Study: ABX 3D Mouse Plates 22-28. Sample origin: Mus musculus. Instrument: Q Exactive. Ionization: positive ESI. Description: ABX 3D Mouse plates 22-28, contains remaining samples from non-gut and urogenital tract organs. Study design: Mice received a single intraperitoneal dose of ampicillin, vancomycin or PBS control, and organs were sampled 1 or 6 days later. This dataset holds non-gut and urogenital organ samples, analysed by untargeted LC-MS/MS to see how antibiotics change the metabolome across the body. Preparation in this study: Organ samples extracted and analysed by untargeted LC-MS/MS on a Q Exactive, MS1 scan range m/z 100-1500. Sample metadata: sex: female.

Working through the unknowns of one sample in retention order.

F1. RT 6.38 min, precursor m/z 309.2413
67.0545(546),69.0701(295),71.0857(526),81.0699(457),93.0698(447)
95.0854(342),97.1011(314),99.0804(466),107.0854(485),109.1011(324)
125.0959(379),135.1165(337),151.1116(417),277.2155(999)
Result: Tentatively the lipid FA 18:3;O methyl ester (C19H32O3, [M+H]+). (p = 0.63).
Peak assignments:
  67.0545: C5H7+
  69.0701: C5H9+
  71.0857: C5H11+
  81.0699: C6H9+
  93.0698: C7H9+
  95.0854: C7H11+
  97.1011: C7H13+
  99.0804: C6H11O+
  107.0854: C8H11+
  109.1011: C8H13+
  125.0959: C8H13O+ (loss of C11H20O2)
  135.1165: C10H15+ (loss of C9H18O3)
  151.1116: C10H15O+ (loss of C9H18O2)
  277.2155: C18H29O2+ (loss of CH4O)

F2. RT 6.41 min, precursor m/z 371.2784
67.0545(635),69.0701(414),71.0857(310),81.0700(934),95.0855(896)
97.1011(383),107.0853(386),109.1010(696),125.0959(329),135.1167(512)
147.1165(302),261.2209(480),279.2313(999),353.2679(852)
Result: C21H39O5+; most likely C21H38O5 as [M+H]+. No structure assigned. (p = 0.70).
Peak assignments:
  67.0545: C5H7+
  69.0701: C5H9+
  71.0857: C5H11+
  81.0700: C6H9+
  95.0855: C7H11+
  97.1011: C7H13+
  107.0853: C8H11+
  109.1010: C8H13+
  125.0959: C8H13O+
  135.1167: C10H15+
  147.1165: C11H15+
  261.2209: C18H29O+ (loss of C3H10O4)
  279.2313: C18H31O2+ (loss of C3H8O3)
  353.2679: C21H37O4+ (loss of H2O)

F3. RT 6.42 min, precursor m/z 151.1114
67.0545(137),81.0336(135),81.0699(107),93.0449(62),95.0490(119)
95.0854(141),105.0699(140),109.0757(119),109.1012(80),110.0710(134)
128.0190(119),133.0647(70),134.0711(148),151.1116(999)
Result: Best ion formula, uncertain: C10H15O+.

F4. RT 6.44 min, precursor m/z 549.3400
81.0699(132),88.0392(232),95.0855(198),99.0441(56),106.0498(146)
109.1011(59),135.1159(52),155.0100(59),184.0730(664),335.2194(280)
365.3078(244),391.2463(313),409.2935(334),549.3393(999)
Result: By mass alone: 109.1011 C8H13+, 106.0498 C3H8NO3+, 99.0441 C5H7O2+, 95.0855 C7H11+, 88.0392 C3H6NO2+, 81.0699 C6H9+.

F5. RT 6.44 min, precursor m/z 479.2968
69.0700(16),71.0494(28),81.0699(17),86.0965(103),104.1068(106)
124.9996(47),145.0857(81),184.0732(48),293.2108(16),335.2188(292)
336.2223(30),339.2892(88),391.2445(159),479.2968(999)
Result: By mass alone: 145.0857 C7H13O3+, 104.1068 C5H14NO+, 86.0965 C5H12N+, 81.0699 C6H9+, 71.0494 C4H7O+, 69.0700 C5H9+.

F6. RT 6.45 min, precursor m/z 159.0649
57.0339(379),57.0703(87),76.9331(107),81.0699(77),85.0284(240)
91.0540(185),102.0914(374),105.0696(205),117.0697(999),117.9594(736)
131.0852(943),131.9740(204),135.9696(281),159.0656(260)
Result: Best ion formula, uncertain: C7H11O4+. A better scan would help confirm this.

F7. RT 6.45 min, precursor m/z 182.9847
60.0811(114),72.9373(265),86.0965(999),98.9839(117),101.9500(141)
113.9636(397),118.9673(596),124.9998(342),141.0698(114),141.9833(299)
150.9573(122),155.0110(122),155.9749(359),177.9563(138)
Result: Reads as inorganic or metal-containing ion. (p = 0.80)

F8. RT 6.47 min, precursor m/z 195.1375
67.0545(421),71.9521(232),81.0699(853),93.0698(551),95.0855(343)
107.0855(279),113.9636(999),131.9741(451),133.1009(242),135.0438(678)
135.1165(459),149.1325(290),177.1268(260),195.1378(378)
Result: Ion formula C12H19O2+; adduct and structure open. (p = 1.00).
Peak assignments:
  67.0545: C5H7+ (loss of C7H12O2)
  81.0699: C6H9+ (loss of C6H10O2)
  93.0698: C7H9+ (loss of C5H10O2)
  95.0855: C7H11+ (loss of C5H8O2)
  107.0855: C8H11+ (loss of C4H8O2)
  133.1009: C10H13+ (loss of C2H6O2)
  135.1165: C10H15+ (loss of C2H4O2)
  149.1325: C11H17+ (loss of CH2O2)
  177.1268: C12H17O+ (loss of H2O)
  195.1378: C12H19O2+ precursor

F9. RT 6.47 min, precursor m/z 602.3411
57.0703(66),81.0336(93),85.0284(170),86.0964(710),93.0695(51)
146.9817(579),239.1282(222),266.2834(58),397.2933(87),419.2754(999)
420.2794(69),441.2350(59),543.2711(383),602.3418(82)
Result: Tentatively the lipid PC 20:1;O (C28H54NO9P, [M+Na]+). (p = 0.68).
Peak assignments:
  57.0703: C4H9+
  81.0336: C5H5O+
  85.0284: C4H5O2+
  86.0964: C5H12N+
  93.0695: C7H9+
  146.9817: C2H5NaO4P+
  239.1282: C13H19O4+
  266.2834: C18H36N+
  419.2754: C23H40NaO5+ (loss of C5H14NO4P)
  602.3418: C28H54NNaO9P+ precursor

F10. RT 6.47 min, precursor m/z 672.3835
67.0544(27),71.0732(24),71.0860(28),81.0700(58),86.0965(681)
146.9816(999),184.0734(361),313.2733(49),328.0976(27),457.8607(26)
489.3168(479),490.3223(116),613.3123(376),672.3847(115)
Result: Likely the lipid PC 24:2;O2 (C32H60NO10P, [M+Na]+). (p = 0.87).
Peak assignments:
  81.0700: C6H9+
  86.0965: C5H12N+
  146.9816: C2H5NaO4P+
  313.2733: C19H37O3+
  613.3123: C29H51NaO10P+ (loss of C3H9N)
  672.3847: C32H60NNaO10P+ precursor

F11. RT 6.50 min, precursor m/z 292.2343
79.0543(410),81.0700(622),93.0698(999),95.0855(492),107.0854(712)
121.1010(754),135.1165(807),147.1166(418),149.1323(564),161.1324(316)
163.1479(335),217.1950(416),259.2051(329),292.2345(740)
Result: Ion formula C19H31O2+; adduct and structure open. What was isolated is the M+1 isotope of that ion. (p = 0.95)

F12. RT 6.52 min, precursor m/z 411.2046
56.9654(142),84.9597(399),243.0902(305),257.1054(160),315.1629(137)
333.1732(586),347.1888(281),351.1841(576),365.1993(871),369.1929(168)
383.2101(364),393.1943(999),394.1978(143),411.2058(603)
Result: Neutral losses: H2O to 393.1943, CO to 383.2101, CH2O2 to 365.1993, C2H4O2 to 351.1841. Candidate ion formulas, none certain: C18H35O8S+ 0.10.

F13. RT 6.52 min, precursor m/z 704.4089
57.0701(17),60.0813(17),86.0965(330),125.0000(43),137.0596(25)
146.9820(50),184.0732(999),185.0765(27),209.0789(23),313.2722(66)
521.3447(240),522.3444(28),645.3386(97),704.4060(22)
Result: Best ion formula, uncertain: C33H64NNaO11P+. (p = 0.59).
Peak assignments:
  86.0965: C5H12N+
  146.9820: C2H5NaO4P+
  521.3447: C28H50NaO7+ (loss of C5H14NO4P)
  645.3386: C30H55NaO11P+ (loss of C3H9N)
  704.4060: C33H64NNaO11P+ precursor

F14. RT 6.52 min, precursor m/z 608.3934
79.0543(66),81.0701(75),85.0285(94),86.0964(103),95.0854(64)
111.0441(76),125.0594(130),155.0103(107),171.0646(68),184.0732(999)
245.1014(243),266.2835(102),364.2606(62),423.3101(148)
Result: Tentatively the lipid PC 22:1;O (C30H58NO9P, [M+H]+). A better scan would help confirm this. (p = 0.72).
Peak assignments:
  79.0543: C6H7+
  81.0701: C6H9+
  85.0285: C4H5O2+
  86.0964: C5H12N+
  95.0854: C7H11+
  111.0441: C6H7O2+
  125.0594: C7H9O2+
  155.0103: C3H8O5P+
  171.0646: C8H11O4+
  184.0732: C5H15NO4P+
  245.1014: C11H17O6+
  266.2835: C18H36N+
  364.2606: C18H39NO4P+
  423.3101: C25H43O5+ (loss of C5H16NO4P)

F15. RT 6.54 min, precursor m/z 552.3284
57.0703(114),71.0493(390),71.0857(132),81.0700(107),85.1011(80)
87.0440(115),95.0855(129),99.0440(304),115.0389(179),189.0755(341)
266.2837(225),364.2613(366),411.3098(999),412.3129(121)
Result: Tentatively the lipid PE 21:1;O (C26H50NO9P, [M+H]+). (p = 0.55).
Peak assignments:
  57.0703: C4H9+
  71.0493: C4H7O+
  71.0857: C5H11+
  81.0700: C6H9+
  85.1011: C6H13+
  87.0440: C4H7O2+
  95.0855: C7H11+
  99.0440: C5H7O2+
  115.0389: C5H7O3+
  189.0755: C8H13O5+
  266.2837: C18H36N+
  364.2613: C18H39NO4P+ (loss of C8H12O5)
  411.3098: C24H43O5+ (loss of C2H8NO4P)

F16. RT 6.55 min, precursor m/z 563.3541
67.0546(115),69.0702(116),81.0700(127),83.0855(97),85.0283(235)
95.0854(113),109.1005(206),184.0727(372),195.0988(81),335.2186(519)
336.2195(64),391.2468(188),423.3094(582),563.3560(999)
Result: By mass alone: 109.1005 C8H13+, 95.0854 C7H11+, 85.0283 C4H5O2+, 83.0855 C6H11+, 81.0700 C6H9+, 69.0702 C5H9+, 67.0546 C5H7+. Candidate ion formulas, none certain: C30H52NaO8+ 0.21.

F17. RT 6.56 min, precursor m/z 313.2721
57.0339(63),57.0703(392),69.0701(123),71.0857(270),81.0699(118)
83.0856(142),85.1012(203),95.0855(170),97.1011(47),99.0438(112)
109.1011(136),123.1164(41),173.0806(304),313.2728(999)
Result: Tentatively the lipid MG 16:0 (C19H38O4, [M+H-H2O]+). (p = 0.53).
Peak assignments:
  57.0339: C3H5O+
  57.0703: C4H9+
  69.0701: C5H9+
  71.0857: C5H11+
  81.0699: C6H9+
  83.0856: C6H11+
  85.1012: C6H13+
  95.0855: C7H11+
  97.1011: C7H13+
  99.0438: C5H7O2+
  109.1011: C8H13+
  123.1164: C9H15+ (loss of C10H22O3)
  313.2728: C19H37O3+ precursor

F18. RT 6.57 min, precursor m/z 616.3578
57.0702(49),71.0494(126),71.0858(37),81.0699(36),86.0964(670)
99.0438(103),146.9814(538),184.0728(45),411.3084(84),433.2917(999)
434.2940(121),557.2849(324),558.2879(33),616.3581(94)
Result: Tentatively the lipid PC 21:1;O (C29H56NO9P, [M+Na]+). (p = 0.59).
Peak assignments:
  57.0702: C4H9+
  71.0494: C4H7O+
  86.0964: C5H12N+
  99.0438: C5H7O2+
  146.9814: C2H5NaO4P+
  411.3084: C22H44NaO5+
  433.2917: C24H42NaO5+ (loss of C5H14NO4P)
  557.2849: C26H47NaO9P+ (loss of C3H9N)
  616.3581: C29H56NNaO9P+ precursor

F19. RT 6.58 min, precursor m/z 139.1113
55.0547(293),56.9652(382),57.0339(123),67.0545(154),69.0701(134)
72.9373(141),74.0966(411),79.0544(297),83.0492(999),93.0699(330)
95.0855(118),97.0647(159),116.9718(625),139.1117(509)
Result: C9H15O+; most likely C9H14O as [M+H]+. No structure assigned. (p = 0.72).
Ranked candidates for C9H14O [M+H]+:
  2,4-Nonadienal, CCCCC=CC=CC=O: 0.35
  7-methylocta-2,4-dienal, CC(C)CC=CC=CC=O: 0.03
  none of these: 0.62
Peak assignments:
  55.0547: C4H7+ (loss of C5H8O)
  57.0339: C3H5O+ (loss of C6H10)
  67.0545: C5H7+ (loss of C4H8O)
  69.0701: C5H9+ (loss of C4H6O)
  79.0544: C6H7+ (loss of C3H8O)
  83.0492: C5H7O+ (loss of C4H8)
  93.0699: C7H9+ (loss of C2H6O)
  95.0855: C7H11+ (loss of C2H4O)
  97.0647: C6H9O+ (loss of C3H6)
  139.1117: C9H15O+ precursor

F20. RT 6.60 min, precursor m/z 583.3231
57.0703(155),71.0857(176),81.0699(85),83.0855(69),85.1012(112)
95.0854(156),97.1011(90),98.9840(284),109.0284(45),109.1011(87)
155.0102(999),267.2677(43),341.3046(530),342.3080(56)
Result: Likely the lipid LPI 18:0 (C27H53O12P, [M+H-H2O]+). (p = 0.81).
Peak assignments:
  57.0703: C4H9+
  71.0857: C5H11+
  81.0699: C6H9+
  83.0855: C6H11+
  85.1012: C6H13+
  95.0854: C7H11+
  97.1011: C7H13+
  98.9840: H4O4P+
  109.0284: C6H5O2+
  109.1011: C8H13+
  155.0102: C3H8O5P+
  267.2677: C18H35O+
  341.3046: C21H41O3+

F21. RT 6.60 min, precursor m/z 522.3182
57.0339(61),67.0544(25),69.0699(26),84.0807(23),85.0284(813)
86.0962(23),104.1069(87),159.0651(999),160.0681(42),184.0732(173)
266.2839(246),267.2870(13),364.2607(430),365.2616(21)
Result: Tentatively the lipid PE O-20:2;O (C25H48NO8P, [M+H]+). (p = 0.91).
Peak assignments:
  57.0339: C3H5O+
  85.0284: C4H5O2+
  104.1069: C5H14NO+
  159.0651: C7H11O4+
  184.0732: C5H15NO4P+
  266.2839: C18H36N+
  364.2607: C18H39NO4P+ (loss of C7H10O4)

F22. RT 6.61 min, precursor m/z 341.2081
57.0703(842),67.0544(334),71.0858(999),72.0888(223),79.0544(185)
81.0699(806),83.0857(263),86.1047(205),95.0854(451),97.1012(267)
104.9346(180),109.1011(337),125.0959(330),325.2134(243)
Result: Best ion formula, uncertain: C20H30NaO3+. A better scan would help confirm this. (p = 0.73).
Peak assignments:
  57.0703: C4H9+
  67.0544: C5H7+
  71.0858: C5H11+
  79.0544: C6H7+
  81.0699: C6H9+
  83.0857: C6H11+
  95.0854: C7H11+
  97.1012: C7H13+
  109.1011: C8H13+
  125.0959: C8H13O+

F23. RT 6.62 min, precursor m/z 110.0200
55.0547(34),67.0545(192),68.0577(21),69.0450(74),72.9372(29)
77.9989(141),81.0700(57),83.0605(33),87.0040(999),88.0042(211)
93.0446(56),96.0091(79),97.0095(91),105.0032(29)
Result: Reads as magnesium adduct ion (MgC2H4N3O+). A better scan would help confirm this. (p = 0.89)

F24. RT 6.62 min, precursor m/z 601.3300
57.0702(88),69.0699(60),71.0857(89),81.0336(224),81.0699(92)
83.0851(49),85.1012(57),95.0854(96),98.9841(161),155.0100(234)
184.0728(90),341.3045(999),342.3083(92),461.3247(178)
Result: Likely the lipid LPI 18:0 (C27H53O12P, [M+H]+). (p = 0.71).
Peak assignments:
  57.0702: C4H9+
  69.0699: C5H9+
  71.0857: C5H11+
  81.0336: C5H5O+
  81.0699: C6H9+
  83.0851: C6H11+
  85.1012: C6H13+
  95.0854: C7H11+
  98.9841: H4O4P+
  155.0100: C3H8O5P+
  341.3045: C21H41O3+

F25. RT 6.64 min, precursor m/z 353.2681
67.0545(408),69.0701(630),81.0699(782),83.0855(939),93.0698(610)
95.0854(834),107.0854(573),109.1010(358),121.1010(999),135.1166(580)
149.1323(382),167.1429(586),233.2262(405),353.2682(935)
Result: Tentatively the lipid MG 18:2;O (C21H38O5, [M+H-H2O]+). (p = 0.52).
Peak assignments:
  67.0545: C5H7+
  69.0701: C5H9+
  81.0699: C6H9+
  83.0855: C6H11+
  93.0698: C7H9+
  95.0854: C7H11+
  107.0854: C8H11+
  109.1010: C8H13+
  121.1010: C9H13+
  135.1166: C10H15+
  149.1323: C11H17+
  167.1429: C11H19O+ (loss of C10H18O3)
  233.2262: C17H29+ (loss of C4H8O4)
  353.2682: C21H37O4+ precursor

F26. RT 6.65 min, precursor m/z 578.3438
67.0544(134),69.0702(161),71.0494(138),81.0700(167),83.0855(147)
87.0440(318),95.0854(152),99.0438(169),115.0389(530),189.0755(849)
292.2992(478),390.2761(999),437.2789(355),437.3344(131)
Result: Best ion formula, uncertain: C28H53NO9P+.
Peak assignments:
  67.0544: C5H7+
  69.0702: C5H9+
  71.0494: C4H7O+
  81.0700: C6H9+
  83.0855: C6H11+
  87.0440: C4H7O2+
  95.0854: C7H11+
  99.0438: C5H7O2+
  115.0389: C5H7O3+
  189.0755: C8H13O5+
  292.2992: C20H38N+
  390.2761: C20H41NO4P+ (loss of C8H12O5)

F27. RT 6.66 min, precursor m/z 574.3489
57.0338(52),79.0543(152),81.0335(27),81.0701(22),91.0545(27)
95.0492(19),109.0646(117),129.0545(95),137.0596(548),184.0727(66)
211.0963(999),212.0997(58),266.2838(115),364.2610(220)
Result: Candidate ion formulas, none certain: C29H53NO8P+ 0.56. If right, neutral C29H52NO8P, [M+H]+. Assuming C29H53NO8P+: assigned ions: 364.2610 C18H39NO4P+, 266.2838 C18H36N+, 211.0963 C11H15O4+, 184.0727 C5H15NO4P+, 137.0596 C8H9O2+, 129.0545 C6H9O3+, 109.0646 C7H9O+, 79.0543 C6H7+, 57.0338 C3H5O+.

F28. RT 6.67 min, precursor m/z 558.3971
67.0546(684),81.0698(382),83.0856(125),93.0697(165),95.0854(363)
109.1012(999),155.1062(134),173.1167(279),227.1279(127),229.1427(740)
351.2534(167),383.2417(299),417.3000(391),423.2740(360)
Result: By mass alone: 155.1062 C9H15O2+, 109.1012 C8H13+, 95.0854 C7H11+, 93.0697 C7H9+, 83.0856 C6H11+, 81.0698 C6H9+, 67.0546 C5H7+. Candidate ion formulas, none certain: C30H56NO8+ 0.12.

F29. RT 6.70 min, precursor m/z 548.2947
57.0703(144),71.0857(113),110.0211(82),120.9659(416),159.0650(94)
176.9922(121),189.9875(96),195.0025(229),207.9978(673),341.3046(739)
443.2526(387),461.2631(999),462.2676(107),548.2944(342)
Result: Tentatively the lipid LPS 18:0 (C24H48NO9P, [M+Na]+). (p = 0.66).
Peak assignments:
  57.0703: C4H9+
  71.0857: C5H11+
  110.0211: C3H5NNaO2+
  159.0650: C7H11O4+
  176.9922: C3H7NaO5P+
  189.9875: C3H6NNaO5P+
  195.0025: C3H9NaO6P+
  207.9978: C3H8NNaO6P+
  341.3046: C21H41O3+
  443.2526: C21H41NaO6P+ (loss of C3H7NO3)
  461.2631: C21H43NaO7P+ (loss of C3H5NO2)
  548.2944: C24H48NNaO9P+ precursor
